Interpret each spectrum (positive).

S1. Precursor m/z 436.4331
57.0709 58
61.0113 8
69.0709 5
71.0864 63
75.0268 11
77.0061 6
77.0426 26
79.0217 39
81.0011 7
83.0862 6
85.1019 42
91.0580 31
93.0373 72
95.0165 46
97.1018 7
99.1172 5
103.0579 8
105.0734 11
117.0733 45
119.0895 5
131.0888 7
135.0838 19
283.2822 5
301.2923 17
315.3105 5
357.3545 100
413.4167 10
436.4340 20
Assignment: Fragments with one fitting formula: 99.1172 C7H15+, 97.1018 C7H13+, 85.1019 C6H13+, 83.0862 C6H11+. RT 3128 s.

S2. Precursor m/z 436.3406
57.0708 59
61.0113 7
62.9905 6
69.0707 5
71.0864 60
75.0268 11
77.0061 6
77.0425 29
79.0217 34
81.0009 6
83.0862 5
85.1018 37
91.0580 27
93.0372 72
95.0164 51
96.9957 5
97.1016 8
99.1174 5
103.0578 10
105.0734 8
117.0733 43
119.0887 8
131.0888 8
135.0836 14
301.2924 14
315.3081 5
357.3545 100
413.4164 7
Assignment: Fragments with one fitting formula: 99.1174 C7H15+, 97.1016 C7H13+, 85.1018 C6H13+, 83.0862 C6H11+, 71.0864 C5H11+, 69.0707 C5H9+. RT 3151 s.

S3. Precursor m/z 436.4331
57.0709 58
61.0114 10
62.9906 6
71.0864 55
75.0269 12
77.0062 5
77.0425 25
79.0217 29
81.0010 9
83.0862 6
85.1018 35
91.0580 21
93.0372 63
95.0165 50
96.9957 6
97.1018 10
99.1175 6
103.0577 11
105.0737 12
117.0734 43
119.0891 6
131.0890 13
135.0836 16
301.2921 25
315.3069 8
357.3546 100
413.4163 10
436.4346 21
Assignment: Fragments with one fitting formula: 99.1175 C7H15+, 97.1018 C7H13+, 85.1018 C6H13+, 83.0862 C6H11+. RT 3182 s.

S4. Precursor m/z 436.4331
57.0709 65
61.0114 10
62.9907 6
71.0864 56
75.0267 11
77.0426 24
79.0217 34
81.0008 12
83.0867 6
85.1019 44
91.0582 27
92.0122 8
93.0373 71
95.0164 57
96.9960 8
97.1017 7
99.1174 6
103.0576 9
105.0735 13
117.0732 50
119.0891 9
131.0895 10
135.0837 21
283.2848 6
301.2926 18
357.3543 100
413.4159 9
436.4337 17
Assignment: Fragments with one fitting formula: 99.1174 C7H15+, 97.1017 C7H13+, 85.1019 C6H13+, 71.0864 C5H11+. RT 3248 s.

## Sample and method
Instrument: Q Exactive
Study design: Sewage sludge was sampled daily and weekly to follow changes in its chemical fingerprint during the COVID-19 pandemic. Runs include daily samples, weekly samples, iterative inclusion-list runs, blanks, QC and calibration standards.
Method: iterative inclusion list acquisition
Material: sewage sludge
Study: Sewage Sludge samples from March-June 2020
